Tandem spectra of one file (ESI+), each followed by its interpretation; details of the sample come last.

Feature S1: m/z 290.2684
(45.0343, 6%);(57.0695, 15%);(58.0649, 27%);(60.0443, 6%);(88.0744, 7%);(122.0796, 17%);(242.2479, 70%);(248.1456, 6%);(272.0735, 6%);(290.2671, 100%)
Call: Likely formula C16H35NO3 ([M+H]+, ion C16H36NO3+). This scan alone may not settle the call. Observed at 1282 s.
Annotated peaks: 290.2671: C16H36NO3+ (precursor); 242.2479: C15H32NO+ (CH4O2 lost); 60.0443: C2H6NO+; 58.0649: C3H8N+; 57.0695: C4H9+; 45.0343: C2H5O+
Possible structures for C16H32O3 [M+NH4]+ (probability): 6% hydroxyhexadecanoate, CCCCCCCCCCCCCCC(O)C(=O)O; 3% 16-hydroxypalmitic acid, O=C(O)CCCCCCCCCCCCCCCO; 3% 7-hydroxyhexadecanoic acid, CCCCCCCCCC(O)CCCCCC(=O)O; 88% other

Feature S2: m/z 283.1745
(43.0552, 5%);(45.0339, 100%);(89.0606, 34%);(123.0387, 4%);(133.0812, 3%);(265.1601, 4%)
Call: Tentatively Hexaethylene glycol, OCCOCCOCCOCCOCCOCCO (C12H26O7, [M+H]+). Observed at 1285 s.
Annotated peaks: 89.0606: C4H9O2+; 45.0339: C2H5O+; 43.0552: C3H7+
Possible structures for C12H26O7 [M+H]+ (probability): 68% Hexaethylene glycol, OCCOCCOCCOCCOCCOCCO; 32% other

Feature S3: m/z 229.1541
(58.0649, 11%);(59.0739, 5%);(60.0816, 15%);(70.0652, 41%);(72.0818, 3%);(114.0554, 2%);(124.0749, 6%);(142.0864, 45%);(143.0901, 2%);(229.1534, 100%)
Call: Tentatively Tmap, CC(C(=O)N1CCCC1C(=O)[O-])[N+](C)(C)C (C11H21N2O3, [M]+). Observed at 1288 s.
Annotated peaks: 229.1534: C11H21N2O3+ (precursor); 142.0864: C7H12NO2+ (C4H9NO lost); 124.0749: C7H10NO+; 72.0818: C4H10N+; 70.0652: C4H8N+; 60.0816: C3H10N+; 58.0649: C3H8N+
Possible structures for C11H20N2O3 [M]+ (probability): 69% Tmap, CC(C(=O)N1CCCC1C(=O)[O-])[N+](C)(C)C; 31% other

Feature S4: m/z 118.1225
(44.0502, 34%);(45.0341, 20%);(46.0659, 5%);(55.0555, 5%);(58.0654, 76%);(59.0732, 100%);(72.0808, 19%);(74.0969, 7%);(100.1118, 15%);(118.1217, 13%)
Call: [M+H]+ of C6H15NO, probably N,N-Diethylethanolamine, CCN(CC)CCO. Observed at 1308 s.
Annotated peaks: 118.1217: C6H16NO+ (precursor); 100.1118: C6H14N+ (H2O lost); 74.0969: C4H12N+ (C2H4O lost); 72.0808: C4H10N+ (C2H6O lost); 58.0654: C3H8N+ (C3H8O lost); 46.0659: C2H8N+ (C4H8O lost); 45.0341: C2H5O+ (C4H11N lost); 44.0502: C2H6N+ (C4H10O lost)
Possible structures for C6H15NO [M+H]+ (probability): 80% N,N-Diethylethanolamine, CCN(CC)CCO; 20% other

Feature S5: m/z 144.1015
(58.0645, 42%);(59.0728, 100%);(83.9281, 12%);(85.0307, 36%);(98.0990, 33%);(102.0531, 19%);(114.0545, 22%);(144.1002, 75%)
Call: By mass alone: 114.0545 C5H8NO2+, 58.0645 C3H8N+. Observed at 1312 s.

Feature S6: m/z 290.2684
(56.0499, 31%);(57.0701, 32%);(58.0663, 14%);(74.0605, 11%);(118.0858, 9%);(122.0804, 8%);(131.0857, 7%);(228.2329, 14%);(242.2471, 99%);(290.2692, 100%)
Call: Tentatively N,N-bis(2-hydroxyethyl)dodecan-1-amine oxide, CCCCCCCCCCCC[N+]([O-])(CCO)CCO or a related isomer (C16H35NO3, [M+H]+). Likely class: Organonitrogen compounds. Observed at 1316 s.
Annotated peaks: 290.2692: C16H36NO3+ (precursor); 242.2471: C15H32NO+ (CH4O2 lost); 228.2329: C14H30NO+ (C2H6O2 lost); 122.0804: C4H12NO3+; 118.0858: C5H12NO2+; 74.0605: C3H8NO+; 57.0701: C4H9+; 56.0499: C3H6N+
Possible structures for C16H35NO3 [M+H]+ (probability): 65% N,N-bis(2-hydroxyethyl)dodecan-1-amine oxide, CCCCCCCCCCCC[N+]([O-])(CCO)CCO; 35% other

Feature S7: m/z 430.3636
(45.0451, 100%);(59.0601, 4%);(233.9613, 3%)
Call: Tentative formulas, best first: C23H48N3O4+ (45% of fragment height). Observed at 1316 s.

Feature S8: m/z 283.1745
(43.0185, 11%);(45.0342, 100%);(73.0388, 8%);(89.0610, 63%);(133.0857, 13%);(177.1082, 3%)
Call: Tentatively Hexaethylene glycol, OCCOCCOCCOCCOCCOCCO (C12H26O7, [M+H]+). Likely class: Organooxygen compounds. Observed at 1318 s.
Annotated peaks: 133.0857: C6H13O3+; 45.0342: C2H5O+; 43.0185: C2H3O+
Possible structures for C12H26O7 [M+H]+ (probability): 68% Hexaethylene glycol, OCCOCCOCCOCCOCCOCCO; 32% other

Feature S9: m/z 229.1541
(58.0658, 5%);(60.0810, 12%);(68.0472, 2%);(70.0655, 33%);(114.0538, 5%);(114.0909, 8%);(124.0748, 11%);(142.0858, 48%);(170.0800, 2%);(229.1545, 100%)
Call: Tentatively Tmap, CC(C(=O)N1CCCC1C(=O)[O-])[N+](C)(C)C (C11H21N2O3, [M]+). Likely class: Carboxylic acids and derivatives. Observed at 1320 s.
Annotated peaks: 229.1545: C11H21N2O3+ (precursor); 170.0800: C8H12NO3+ (C3H9N lost); 142.0858: C7H12NO2+ (C4H9NO lost); 124.0748: C7H10NO+; 114.0909: C6H12NO+; 114.0538: C5H8NO2+; 70.0655: C4H8N+; 60.0810: C3H10N+; 58.0658: C3H8N+
Possible structures for C11H20N2O3 [M]+ (probability): 70% Tmap, CC(C(=O)N1CCCC1C(=O)[O-])[N+](C)(C)C; 30% other

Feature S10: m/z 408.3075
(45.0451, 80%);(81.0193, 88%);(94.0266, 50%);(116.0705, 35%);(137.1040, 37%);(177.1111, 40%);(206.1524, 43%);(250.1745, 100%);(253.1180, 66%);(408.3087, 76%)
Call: By mass alone: 116.0705 C5H10NO2+. Observed at 1327 s.

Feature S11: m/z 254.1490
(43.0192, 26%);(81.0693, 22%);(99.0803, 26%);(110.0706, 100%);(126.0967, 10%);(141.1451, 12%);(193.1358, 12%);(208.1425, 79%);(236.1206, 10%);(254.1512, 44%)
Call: Tentatively 2-(hexanoylamino)-3-(1H-imidazol-5-yl)propanoic acid, CCCCCC(=O)NC(Cc1cnc[nH]1)C(=O)O or a related isomer (C12H19N3O3, [M+H]+). This scan alone may not settle the call. Observed at 1330 s.
Annotated peaks: 254.1512: C12H20N3O3+ (precursor); 110.0706: C5H8N3+; 99.0803: C6H11O+; 81.0693: C6H9+
Possible structures for C12H19N3O3 [M+H]+ (probability): 30% His-C6:0, CCCCCC(=O)NC(Cc1ncc[nH]1)C(=O)O; 14% 2-(hexanoylamino)-3-(1H-imidazol-5-yl)propanoic acid, CCCCCC(=O)NC(Cc1cnc[nH]1)C(=O)O; 3% CC(C)C(C)C(=O)NC(Cc1cnc[nH]1)C(=O)O; 53% other

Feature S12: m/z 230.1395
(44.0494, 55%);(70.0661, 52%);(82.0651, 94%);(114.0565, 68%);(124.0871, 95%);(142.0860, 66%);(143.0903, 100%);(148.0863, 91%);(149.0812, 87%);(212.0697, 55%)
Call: By mass alone: 148.0863 C8H10N3+, 82.0651 C5H8N+, 70.0661 C4H8N+, 44.0494 C2H6N+. Observed at 1334 s.

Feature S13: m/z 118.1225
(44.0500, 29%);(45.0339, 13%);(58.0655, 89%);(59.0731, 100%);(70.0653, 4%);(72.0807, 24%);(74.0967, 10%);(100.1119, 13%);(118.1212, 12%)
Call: [M+H]+ of C6H15NO, probably N,N-Diethylethanolamine, CCN(CC)CCO. Likely class: Organonitrogen compounds. Observed at 1342 s.
Annotated peaks: 118.1212: C6H16NO+ (precursor); 100.1119: C6H14N+ (H2O lost); 74.0967: C4H12N+ (C2H4O lost); 72.0807: C4H10N+ (C2H6O lost); 70.0653: C4H8N+ (C2H8O lost); 58.0655: C3H8N+ (C3H8O lost); 45.0339: C2H5O+ (C4H11N lost); 44.0500: C2H6N+ (C4H10O lost)
Possible structures for C6H15NO [M+H]+ (probability): 80% N,N-Diethylethanolamine, CCN(CC)CCO; 20% other

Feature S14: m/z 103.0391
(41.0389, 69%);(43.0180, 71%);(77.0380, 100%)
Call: Ion formula C4H7O3+; adduct and structure open. Possibly formed in the source. Observed at 1344 s.
Annotated peaks: 43.0180: C2H3O+ (C2H4O2 lost); 41.0389: C3H5+ (CH2O3 lost)

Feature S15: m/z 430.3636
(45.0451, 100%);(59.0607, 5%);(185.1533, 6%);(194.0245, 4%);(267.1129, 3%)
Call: Tentative formulas, best first: C23H48N3O4+ (63% of fragment height). Observed at 1348 s.

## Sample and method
Species: Homo sapiens
MS platform: 6545 Q-TOF LC/MS
Sample: dose: 15 uL injection
Title: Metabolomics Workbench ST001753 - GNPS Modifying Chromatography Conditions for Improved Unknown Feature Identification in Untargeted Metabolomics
